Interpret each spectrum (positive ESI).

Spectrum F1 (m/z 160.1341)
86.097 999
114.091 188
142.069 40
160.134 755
Losses from the precursor: C2H6O to 114.091. The ion is C8H18NO2+. This scan alone may not settle the call. Retention time: 133 s.

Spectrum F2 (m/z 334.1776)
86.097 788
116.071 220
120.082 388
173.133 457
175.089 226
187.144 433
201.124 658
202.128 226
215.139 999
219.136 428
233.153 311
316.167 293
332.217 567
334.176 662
Losses from the precursor: H2O to 316.167. C17H24N3O4+; most likely C17H23N3O4 as [M+H]+. No structure assigned. This scan alone may not settle the call. Retention time: 136 s.

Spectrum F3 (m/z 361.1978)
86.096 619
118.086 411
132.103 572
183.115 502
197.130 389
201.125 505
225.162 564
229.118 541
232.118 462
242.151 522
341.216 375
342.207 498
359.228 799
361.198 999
Tentative composition C16H29N2O7+. This scan alone may not settle the call. Retention time: 130 s.

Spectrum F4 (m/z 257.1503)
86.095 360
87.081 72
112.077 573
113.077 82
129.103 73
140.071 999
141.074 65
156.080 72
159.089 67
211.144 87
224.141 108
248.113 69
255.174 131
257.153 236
Fragment formulas: 140.071 C7H10NO2+, 112.077 C6H10NO+, 86.095 C5H12N+. Tentative composition C12H21N2O4+. Retention time: 131 s.

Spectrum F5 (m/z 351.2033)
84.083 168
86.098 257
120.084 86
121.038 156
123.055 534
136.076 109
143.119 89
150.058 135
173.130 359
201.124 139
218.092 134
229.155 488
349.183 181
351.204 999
C17H27N4O4+; most likely C17H26N4O4 as [M+H]+. No structure assigned. This scan alone may not settle the call. Retention time: 130 s.

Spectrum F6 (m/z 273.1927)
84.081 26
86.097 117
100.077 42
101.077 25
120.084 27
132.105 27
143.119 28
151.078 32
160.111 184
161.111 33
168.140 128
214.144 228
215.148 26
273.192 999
C12H25N4O3+; most likely C12H24N4O3 as [M+H]+. No structure assigned. Likely class: Carboxylic acids and derivatives. This scan alone may not settle the call. Retention time: 132 s.
Candidates for C12H24N4O3 [M+H]+, with the chance of each: CCC(C)C(NC(=O)CCCCNC(=N)N)C(=O)O (in silico): 11%; CC(C)CC(NC(=O)CCCCNC(=N)N)C(=O)O (in silico): 7%; something else: 82%

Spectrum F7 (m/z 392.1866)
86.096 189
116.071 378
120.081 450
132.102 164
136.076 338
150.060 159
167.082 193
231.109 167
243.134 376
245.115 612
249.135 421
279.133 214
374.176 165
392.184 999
Losses from the precursor: H2O to 374.176. Small ions: 116.071 C5H10NO2+, 86.096 C5H12N+. Commonly read as 86.096 (leucine or isoleucine immonium), though other structures fit. Formula candidates: C16H30N3O6S+, score 0.17. Retention time: 136 s.

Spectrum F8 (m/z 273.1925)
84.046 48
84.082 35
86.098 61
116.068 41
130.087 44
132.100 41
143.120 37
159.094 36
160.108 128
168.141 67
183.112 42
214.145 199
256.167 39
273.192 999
Losses from the precursor: NH3 to 256.167. C12H25N4O3+; most likely C12H24N4O3 as [M+H]+. No structure assigned. Likely class: Carboxylic acids and derivatives. This scan alone may not settle the call. Retention time: 134 s.
Candidates for C12H24N4O3 [M+H]+, with the chance of each: CCC(C)C(NC(=O)CCCCNC(=N)N)C(=O)O (in silico): 11%; CC(C)CC(NC(=O)CCCCNC(=N)N)C(=O)O (in silico): 7%; something else: 82%

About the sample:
Organism: Mus musculus
Mass spectrometer: maXis
Preparation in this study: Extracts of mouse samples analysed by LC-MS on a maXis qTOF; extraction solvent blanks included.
This injection: model: STAM; genotype: Cd8a knockout
Data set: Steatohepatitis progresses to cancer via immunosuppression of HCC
